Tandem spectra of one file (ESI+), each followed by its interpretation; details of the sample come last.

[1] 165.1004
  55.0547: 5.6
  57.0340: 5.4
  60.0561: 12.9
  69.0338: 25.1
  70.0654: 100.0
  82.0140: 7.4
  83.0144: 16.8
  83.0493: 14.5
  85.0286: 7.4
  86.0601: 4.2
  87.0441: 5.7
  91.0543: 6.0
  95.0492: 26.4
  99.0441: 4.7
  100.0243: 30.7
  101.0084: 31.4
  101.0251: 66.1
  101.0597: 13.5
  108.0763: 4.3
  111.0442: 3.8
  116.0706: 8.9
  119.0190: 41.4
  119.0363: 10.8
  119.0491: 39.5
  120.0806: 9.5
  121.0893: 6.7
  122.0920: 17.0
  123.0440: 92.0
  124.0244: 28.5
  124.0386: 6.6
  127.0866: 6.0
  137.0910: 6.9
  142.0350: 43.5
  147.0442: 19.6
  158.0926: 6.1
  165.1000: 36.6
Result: Small ions: 120.0806 C8H10N+, 95.0492 C6H7O+, 83.0493 C5H7O+, 70.0654 C4H8N+, 69.0338 C4H5O+. RT = 0.6 min

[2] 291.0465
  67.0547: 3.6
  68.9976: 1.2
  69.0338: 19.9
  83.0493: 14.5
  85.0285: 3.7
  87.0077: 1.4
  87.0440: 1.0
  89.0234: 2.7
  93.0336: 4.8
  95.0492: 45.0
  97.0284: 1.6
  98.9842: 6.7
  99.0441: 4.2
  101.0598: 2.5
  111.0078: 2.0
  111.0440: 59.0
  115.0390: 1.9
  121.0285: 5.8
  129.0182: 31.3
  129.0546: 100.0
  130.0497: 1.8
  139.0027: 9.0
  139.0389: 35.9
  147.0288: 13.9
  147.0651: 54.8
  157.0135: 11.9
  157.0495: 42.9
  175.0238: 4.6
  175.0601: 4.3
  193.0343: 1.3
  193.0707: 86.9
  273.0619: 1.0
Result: Precursor loses H3PO4 to 193.0707. Ion C7H16O10P+, likely [M+H]+ of C7H15O10P; structure open. RT = 0.8 min.
Possible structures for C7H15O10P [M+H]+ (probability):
O=C(O)C(O)CC(O)C(O)C(O)COP(=O)(O)O (in silico): 0.15
something else: 0.85

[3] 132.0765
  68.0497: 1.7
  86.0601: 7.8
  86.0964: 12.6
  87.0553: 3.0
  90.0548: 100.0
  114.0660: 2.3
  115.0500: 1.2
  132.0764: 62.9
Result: [M+H]+ of C4H9N3O2, probably Creatine, CN(CC(=O)O)C(=N)N. Likely class: Carboxylic acids and derivatives. RT = 0.6 min.
Possible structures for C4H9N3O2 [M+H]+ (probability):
Creatine, CN(CC(=O)O)C(=N)N: 0.89
something else: 0.11

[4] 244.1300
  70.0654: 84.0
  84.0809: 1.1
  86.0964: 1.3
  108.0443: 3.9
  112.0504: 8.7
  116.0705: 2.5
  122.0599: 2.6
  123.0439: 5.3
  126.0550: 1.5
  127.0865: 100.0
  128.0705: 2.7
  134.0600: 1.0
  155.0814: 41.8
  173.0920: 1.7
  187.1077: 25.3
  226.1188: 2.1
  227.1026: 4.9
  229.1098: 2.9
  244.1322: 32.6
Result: Assigned ions: 127.0865 C6H11N2O+, 70.0654 C4H8N+. Tentatively Gly-Pro-Ala, CC(NC(=O)C1CCCN1C(=O)CN)C(=O)O or a related isomer (C10H17N3O4, [M+H]+). RT = 0.6 min.
Possible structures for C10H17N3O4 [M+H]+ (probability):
Gly-Pro-Ala, CC(NC(=O)C1CCCN1C(=O)CN)C(=O)O: 0.65
something else: 0.35

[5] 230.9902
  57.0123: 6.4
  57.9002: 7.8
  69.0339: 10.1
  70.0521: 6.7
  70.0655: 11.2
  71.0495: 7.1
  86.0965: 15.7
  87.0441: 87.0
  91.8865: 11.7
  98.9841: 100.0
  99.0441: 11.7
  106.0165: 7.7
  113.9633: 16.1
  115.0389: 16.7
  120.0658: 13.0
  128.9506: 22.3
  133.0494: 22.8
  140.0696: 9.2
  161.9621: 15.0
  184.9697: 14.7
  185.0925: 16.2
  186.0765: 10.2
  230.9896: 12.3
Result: No confident match or formula. RT = 0.8 min

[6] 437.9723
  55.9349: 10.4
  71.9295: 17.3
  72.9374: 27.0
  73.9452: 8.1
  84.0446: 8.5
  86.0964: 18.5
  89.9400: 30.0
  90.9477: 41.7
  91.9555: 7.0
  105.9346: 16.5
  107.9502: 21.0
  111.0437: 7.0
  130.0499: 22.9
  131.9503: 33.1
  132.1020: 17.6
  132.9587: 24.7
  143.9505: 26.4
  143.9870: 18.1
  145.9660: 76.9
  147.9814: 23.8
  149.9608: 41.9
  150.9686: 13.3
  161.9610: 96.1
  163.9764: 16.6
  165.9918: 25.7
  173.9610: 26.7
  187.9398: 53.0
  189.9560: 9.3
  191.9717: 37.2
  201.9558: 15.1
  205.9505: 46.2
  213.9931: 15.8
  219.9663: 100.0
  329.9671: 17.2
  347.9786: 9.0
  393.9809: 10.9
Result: Likely inorganic or metal-containing ion. RT = 0.9 min

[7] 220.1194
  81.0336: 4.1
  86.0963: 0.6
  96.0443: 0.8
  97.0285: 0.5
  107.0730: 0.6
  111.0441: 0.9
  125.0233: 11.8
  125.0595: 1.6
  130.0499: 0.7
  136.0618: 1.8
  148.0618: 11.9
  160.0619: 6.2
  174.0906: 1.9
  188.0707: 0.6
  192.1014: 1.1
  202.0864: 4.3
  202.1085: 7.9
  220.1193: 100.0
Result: Precursor loses H2O to 202.1085. [M+H]+ of C10H13N5O, probably Zeatin, CC(=CCNc1nc[nH]c2ncnc1-2)CO. Likely class: Imidazopyrimidines. RT = 0.7 min.
Possible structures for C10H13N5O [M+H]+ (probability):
Zeatin, CC(=CCNc1nc[nH]c2ncnc1-2)CO: 0.74
something else: 0.26

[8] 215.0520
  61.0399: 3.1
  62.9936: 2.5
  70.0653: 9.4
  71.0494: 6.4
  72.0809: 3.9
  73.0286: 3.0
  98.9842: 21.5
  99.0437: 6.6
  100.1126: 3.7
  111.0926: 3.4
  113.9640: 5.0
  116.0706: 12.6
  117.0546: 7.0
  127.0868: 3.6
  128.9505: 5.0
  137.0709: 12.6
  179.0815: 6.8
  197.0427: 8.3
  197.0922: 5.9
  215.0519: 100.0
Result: Precursor loses H2O to 197.0427. Small ions: 117.0546 C5H9O3+, 99.0437 C5H7O2+, 73.0286 C3H5O2+, 71.0494 C4H7O+. RT = 0.8 min

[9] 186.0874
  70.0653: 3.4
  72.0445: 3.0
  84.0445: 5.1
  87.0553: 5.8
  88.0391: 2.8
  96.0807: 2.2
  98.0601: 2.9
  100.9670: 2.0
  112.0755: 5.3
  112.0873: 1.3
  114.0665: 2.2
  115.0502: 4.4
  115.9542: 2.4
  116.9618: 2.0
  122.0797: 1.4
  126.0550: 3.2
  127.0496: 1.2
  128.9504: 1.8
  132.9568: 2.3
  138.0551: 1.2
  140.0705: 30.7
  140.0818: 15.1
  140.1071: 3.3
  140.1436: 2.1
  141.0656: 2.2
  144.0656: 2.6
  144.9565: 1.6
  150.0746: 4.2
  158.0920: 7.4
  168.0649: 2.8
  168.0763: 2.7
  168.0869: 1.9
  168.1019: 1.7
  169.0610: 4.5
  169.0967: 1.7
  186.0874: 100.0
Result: Precursor loses NH3 to 169.0610, CO to 158.0920, CH2O2 to 140.0818. Peaks explained: 158.0920 C6H12N3O2+, 140.0818 C6H10N3O+. Composition C7H12N3O3+; not identified further. RT = 0.7 min

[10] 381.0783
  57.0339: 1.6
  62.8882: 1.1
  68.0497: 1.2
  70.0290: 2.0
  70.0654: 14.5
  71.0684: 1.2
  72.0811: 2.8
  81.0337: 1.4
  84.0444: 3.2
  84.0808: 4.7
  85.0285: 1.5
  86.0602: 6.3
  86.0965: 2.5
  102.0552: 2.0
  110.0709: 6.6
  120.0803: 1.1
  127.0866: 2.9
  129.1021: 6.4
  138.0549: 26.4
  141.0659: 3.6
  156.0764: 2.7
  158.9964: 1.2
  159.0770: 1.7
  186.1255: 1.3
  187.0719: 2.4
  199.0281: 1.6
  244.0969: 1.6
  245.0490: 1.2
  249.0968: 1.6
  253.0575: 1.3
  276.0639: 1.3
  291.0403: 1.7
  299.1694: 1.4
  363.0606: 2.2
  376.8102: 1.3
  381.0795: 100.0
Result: Small ions: 138.0549 C7H8NO2+, 129.1021 C6H13N2O+, 110.0709 C5H8N3+, 86.0602 C4H8NO+, 70.0654 C4H8N+. RT = 0.6 min

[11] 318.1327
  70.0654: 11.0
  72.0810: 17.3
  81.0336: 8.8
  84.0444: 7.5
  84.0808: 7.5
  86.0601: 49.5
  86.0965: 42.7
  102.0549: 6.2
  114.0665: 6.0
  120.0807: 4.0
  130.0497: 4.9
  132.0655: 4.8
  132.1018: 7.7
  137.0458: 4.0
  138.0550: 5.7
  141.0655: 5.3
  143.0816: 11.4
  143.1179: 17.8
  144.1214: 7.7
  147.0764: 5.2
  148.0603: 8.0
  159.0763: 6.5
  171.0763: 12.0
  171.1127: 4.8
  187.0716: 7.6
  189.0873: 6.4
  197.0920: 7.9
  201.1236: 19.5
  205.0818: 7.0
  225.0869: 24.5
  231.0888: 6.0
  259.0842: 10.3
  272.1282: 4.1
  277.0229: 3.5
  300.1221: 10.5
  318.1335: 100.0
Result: Precursor loses H2O to 300.1221. Small ions: 171.0763 C7H11N2O3+, 143.1179 C7H15N2O+, 86.0965 C5H12N+, 86.0601 C4H8NO+, 72.0810 C4H10N+. RT = 0.7 min

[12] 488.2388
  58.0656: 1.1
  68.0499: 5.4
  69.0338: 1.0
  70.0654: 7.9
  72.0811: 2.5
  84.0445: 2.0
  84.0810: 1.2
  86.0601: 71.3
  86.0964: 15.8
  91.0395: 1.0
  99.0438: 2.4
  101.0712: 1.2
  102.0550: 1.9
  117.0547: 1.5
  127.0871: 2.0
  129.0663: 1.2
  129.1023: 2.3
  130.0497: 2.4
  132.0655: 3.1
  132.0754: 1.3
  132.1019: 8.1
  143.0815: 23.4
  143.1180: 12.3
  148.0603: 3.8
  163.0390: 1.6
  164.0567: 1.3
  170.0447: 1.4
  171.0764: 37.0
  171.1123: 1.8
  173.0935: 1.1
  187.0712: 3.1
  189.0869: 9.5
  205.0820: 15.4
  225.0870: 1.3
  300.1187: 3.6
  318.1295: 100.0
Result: Small ions: 171.0764 C7H11N2O3+, 143.1180 C7H15N2O+, 143.0815 C6H11N2O2+, 86.0964 C5H12N+, 86.0601 C4H8NO+. Candidate ion formulas, none certain: C25H34N3O7+ (score 0.42, explains 100%). RT = 0.7 min

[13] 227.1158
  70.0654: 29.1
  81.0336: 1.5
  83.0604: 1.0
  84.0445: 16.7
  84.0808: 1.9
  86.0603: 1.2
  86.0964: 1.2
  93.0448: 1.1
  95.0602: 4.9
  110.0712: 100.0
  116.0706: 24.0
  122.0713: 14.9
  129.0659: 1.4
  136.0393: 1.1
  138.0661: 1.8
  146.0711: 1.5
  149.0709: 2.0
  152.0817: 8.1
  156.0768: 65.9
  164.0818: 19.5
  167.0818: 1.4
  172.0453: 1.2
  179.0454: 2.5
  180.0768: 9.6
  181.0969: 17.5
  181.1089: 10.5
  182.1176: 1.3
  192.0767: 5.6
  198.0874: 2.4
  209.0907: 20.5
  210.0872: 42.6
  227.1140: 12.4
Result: Fragments: 210.0872 C9H12N3O3+, 156.0768 C6H10N3O2+, 110.0712 C5H8N3+. Tentatively Carnosine, NCCC(=O)NC(Cc1cnc[nH]1)C(=O)O or a related isomer (C9H14N4O3, [M+H]+). RT = 0.7 min.
Possible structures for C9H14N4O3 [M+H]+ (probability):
Carnosine, NCCC(=O)NC(Cc1cnc[nH]1)C(=O)O: 0.27
Alanylhistidine, CC(N)C(=O)NC(Cc1cnc[nH]1)C(=O)O: 0.07
something else: 0.66

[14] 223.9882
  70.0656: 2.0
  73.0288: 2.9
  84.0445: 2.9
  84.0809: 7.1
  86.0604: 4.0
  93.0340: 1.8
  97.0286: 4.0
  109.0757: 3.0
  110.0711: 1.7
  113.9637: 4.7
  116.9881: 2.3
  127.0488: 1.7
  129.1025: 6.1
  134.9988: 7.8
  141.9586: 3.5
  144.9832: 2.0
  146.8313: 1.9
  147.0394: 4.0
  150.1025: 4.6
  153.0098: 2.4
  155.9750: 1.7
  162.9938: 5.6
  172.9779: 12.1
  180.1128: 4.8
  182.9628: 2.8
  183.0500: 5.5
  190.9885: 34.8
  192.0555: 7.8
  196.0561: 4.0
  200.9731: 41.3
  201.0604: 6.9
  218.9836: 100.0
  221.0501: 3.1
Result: Likely inorganic or metal-containing ion. RT = 0.6 min

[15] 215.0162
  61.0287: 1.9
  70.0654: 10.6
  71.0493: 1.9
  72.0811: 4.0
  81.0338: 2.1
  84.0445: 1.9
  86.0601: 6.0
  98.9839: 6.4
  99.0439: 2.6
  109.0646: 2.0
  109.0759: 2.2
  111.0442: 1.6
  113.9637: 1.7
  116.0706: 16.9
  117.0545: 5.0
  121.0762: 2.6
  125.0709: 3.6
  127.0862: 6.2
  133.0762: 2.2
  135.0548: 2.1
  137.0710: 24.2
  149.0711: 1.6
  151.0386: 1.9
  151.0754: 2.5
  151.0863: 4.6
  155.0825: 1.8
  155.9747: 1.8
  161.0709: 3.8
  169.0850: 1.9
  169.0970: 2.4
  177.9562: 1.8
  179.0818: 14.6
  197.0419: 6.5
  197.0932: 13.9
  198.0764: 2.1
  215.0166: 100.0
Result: Likely inorganic or metal-containing ion. This scan alone may not settle the call. RT = 0.8 min

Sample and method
Source: Paenibacillus alvei
Mass spectrometer: Q Exactive
Time: 2 days
Material: spent coffee grounds
Method: C18 positive mode Q Exactive
Treatment: inoculated with Paenibacillus
Extract: methanol-water 1:1
Dataset: Paenibacillus in spent coffee grounds
Tags: Paenibacillus, Coffee, Food
